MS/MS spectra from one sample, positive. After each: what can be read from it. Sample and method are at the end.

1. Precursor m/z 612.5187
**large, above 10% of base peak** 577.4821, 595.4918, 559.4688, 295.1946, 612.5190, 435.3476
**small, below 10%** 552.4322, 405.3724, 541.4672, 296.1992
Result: C36H70NO6+; most likely C36H66O6 as [M+NH4]+. No structure assigned. Confidence 0.83. tR 2.2 min.
Assigned peaks: 405.3724 = C27H49O2+ | 577.4821 = C36H65O5+ (loss of H2O + NH3) | 595.4918 = C36H67O6+ (loss of NH3) | 612.5190 = C36H70NO6+ (precursor)

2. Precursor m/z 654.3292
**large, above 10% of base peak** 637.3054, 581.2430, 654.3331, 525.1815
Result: [M+NH4]+ of C33H50O8P2; best candidate, uncertain: CC(C)(C)c1ccc(OP2(=O)OCC3(CO2)COP(=O)(Oc2ccc(C(C)(C)C)cc2C(C)(C)C)OC3)c(C(C)(C)C)c1. Confidence 0.63. tR 2.8 min.
Possible structures for C33H50O8P2 [M+NH4]+ (probability): CC(C)(C)c1ccc(OP2(=O)OCC3(CO2)COP(=O)(Oc2ccc(C(C)(C)C)cc2C(C)(C)C)OC3)c(C(C)(C)C)c1 (0.63) | other (0.37)
Assigned peaks: 525.1815 = C25H35O8P2+ | 581.2430 = C29H43O8P2+ (loss of C4H11N) | 637.3054 = C33H51O8P2+ (loss of NH3) | 654.3331 = C33H54NO8P2+ (precursor)

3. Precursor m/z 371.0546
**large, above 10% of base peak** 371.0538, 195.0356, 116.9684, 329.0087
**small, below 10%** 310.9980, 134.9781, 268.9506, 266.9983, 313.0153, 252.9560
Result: Likely metal adduct ion. Confidence 0.78. tR 8.3 min.

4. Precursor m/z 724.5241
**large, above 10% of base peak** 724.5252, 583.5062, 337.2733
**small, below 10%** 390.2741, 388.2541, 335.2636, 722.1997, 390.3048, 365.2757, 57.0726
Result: Tentative composition C41H75NO7P+. This scan alone may not settle the call. tR 6.4 min.

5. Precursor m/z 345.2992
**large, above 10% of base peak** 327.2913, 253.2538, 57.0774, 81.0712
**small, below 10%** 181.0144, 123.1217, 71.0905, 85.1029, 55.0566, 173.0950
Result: Tentatively the lipid MG 17:0 (C20H40O4, [M+H]+). This scan alone may not settle the call. Confidence 0.67. tR 3.1 min.
Assigned peaks: 253.2538 = C17H33O+ (loss of C3H8O3) | 327.2913 = C20H39O3+ (loss of H2O)

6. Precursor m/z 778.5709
**large, above 10% of base peak** 778.5712, 387.2891, 392.2929, 420.3265, 637.5625
**small, below 10%** 361.2697, 473.3324, 743.6297, 184.0744, 663.4653
Result: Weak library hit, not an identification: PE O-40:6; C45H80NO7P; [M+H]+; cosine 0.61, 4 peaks. tR 7.6 min.

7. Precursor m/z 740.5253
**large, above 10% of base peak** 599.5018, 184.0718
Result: Composition C41H75NO8P+; not identified further. tR 6.0 min.

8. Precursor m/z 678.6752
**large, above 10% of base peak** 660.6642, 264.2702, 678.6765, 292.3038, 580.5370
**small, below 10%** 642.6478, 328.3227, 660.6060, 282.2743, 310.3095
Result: Tentative composition C44H88NO3+. This ion alone may not settle the call. Confidence 0.51. tR 9.3 min.
Assigned peaks: 264.2702 = C18H34N+ | 328.3227 = C20H42NO2+ | 660.6642 = C44H86NO2+ (loss of H2O) | 678.6765 = C44H88NO3+ (precursor)

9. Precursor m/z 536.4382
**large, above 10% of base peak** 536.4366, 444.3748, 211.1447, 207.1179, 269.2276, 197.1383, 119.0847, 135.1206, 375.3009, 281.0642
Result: Not annotated. tR 9.4 min.

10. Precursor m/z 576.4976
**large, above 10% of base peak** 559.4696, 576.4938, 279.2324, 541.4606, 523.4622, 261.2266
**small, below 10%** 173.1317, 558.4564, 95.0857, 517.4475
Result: Losses from the precursor: H2O + NH3 to 541.4606. Ranked ion formulas (unconfirmed): C34H67NNaO4+ (73% of fragment height). tR 4.1 min.

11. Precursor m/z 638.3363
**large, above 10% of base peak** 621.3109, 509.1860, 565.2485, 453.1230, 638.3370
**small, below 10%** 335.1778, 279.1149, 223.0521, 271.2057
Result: Tentative composition C33H54NO7P2+. Confidence 0.59. tR 4.7 min.
Possible structures for C33H50O7P2 [M+NH4]+ (probability): CC(C)(C)c1ccc(OP2OCC3(CO2)COP(=O)(Oc2ccc(C(C)(C)C)cc2C(C)(C)C)OC3)c(C(C)(C)C)c1 (0.39) | other (0.61)
Assigned peaks: 223.0521 = C11H12O3P+ | 271.2057 = C19H27O+ | 279.1149 = C15H20O3P+ | 335.1778 = C19H28O3P+ | 453.1230 = C21H27O7P2+ | 509.1860 = C25H35O7P2+ | 565.2485 = C29H43O7P2+ (loss of C4H11N) | 621.3109 = C33H51O7P2+ (loss of NH3) | 638.3370 = C33H54NO7P2+ (precursor)

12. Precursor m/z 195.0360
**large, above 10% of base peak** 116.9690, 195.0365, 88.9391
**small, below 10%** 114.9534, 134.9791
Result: Likely inorganic or metal-containing ion. Confidence 0.80. tR 7.8 min.

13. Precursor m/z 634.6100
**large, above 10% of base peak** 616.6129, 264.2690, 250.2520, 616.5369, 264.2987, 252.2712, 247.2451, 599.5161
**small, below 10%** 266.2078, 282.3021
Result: Tentative composition C41H80NO3+. This scan alone may not settle the call. tR 8.0 min.

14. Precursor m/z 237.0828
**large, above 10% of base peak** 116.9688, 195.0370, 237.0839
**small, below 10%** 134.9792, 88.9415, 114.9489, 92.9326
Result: Reads as calcium adduct ion (CaC8H21O3S+). Confidence 0.93. tR 7.8 min.

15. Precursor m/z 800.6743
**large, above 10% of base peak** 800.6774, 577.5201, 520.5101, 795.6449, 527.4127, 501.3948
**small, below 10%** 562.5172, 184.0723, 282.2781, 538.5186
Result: Tentative composition C50H90NO6+. This scan alone may not settle the call. Confidence 0.79. tR 9.6 min.
Assigned peaks: 501.3948 = C32H53O4+ | 520.5101 = C34H66NO2+ | 527.4127 = C34H55O4+ | 538.5186 = C34H68NO3+ | 577.5201 = C37H69O4+ | 800.6774 = C50H90NO6+ (precursor)

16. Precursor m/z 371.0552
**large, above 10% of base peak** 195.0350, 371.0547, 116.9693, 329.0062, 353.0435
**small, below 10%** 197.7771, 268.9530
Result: Likely metal adduct ion. Confidence 0.78. tR 7.5 min.

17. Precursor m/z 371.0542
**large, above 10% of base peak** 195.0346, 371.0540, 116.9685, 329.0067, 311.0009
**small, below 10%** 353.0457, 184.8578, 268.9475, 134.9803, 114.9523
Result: Likely metal adduct ion. Confidence 0.78. tR 8.8 min.

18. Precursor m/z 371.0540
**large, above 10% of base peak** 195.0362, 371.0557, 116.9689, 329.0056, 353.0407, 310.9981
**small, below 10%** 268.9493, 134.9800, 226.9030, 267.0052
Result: Likely metal adduct ion. Confidence 0.78. tR 2.9 min.

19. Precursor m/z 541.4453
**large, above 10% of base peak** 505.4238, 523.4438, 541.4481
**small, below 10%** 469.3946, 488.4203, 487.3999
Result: Tentative composition C32H61O6+. tR 2.2 min.

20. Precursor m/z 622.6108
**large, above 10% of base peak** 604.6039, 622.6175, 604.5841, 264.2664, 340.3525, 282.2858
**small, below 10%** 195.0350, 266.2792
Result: C40H80NO3+; most likely C40H79NO3 as [M+H]+. No structure assigned. This scan alone may not settle the call. Confidence 0.75. tR 8.4 min.
Assigned peaks: 604.6039 = C40H78NO2+ (loss of H2O) | 622.6175 = C40H80NO3+ (precursor)

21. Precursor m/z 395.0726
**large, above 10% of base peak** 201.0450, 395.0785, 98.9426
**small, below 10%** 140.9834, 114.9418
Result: Ranked ion formulas (unconfirmed): C17H19N2O5S2+ (69% of fragment height). tR 8.6 min.

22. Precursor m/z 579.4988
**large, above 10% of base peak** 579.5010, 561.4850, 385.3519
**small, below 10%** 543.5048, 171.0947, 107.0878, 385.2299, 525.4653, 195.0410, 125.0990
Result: Tentative composition C36H67O5+. This scan alone may not settle the call. tR 2.9 min.

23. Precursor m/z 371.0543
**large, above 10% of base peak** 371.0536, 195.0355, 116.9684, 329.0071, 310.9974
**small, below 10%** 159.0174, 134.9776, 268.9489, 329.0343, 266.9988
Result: Likely metal adduct ion. Confidence 0.78. tR 3.2 min.

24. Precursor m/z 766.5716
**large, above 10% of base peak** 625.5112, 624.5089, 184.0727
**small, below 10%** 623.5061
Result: Tentative composition C44H81NO7P+. Class: Glycerophospholipids. Confidence 0.82. tR 6.2 min.
Assigned peaks: 184.0727 = C9H12O4+• | 623.5061 = C41H67O4+

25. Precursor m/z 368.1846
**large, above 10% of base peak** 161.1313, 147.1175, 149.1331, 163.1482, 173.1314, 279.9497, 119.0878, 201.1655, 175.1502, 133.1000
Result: Tentative composition C22H26NO4+. This scan alone may not settle the call. tR 10.6 min.

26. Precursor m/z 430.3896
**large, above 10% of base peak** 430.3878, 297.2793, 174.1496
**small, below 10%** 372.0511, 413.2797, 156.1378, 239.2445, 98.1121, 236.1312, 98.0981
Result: Tentative composition C25H52NO4+. This scan alone may not settle the call. Confidence 0.69. tR 4.1 min.
Assigned peaks: 156.1378 = C9H18NO+ | 174.1496 = C9H20NO2+ | 297.2793 = C19H37O2+ | 430.3878 = C25H52NO4+ (precursor)

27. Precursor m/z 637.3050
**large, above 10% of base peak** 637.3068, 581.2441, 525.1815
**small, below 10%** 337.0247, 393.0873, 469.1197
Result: Tentative composition C33H51O8P2+. This ion alone may not settle the call. Confidence 0.76. tR 2.6 min.
Assigned peaks: 337.0247 = C11H15O8P2+ | 393.0873 = C15H23O8P2+ | 469.1197 = C21H27O8P2+ | 525.1815 = C25H35O8P2+ | 581.2441 = C29H43O8P2+ (loss of C4H8) | 637.3068 = C33H51O8P2+ (precursor)

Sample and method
Organism or sample type: Homo sapiens
Material: plasma
Method: QTOF positive mode
Data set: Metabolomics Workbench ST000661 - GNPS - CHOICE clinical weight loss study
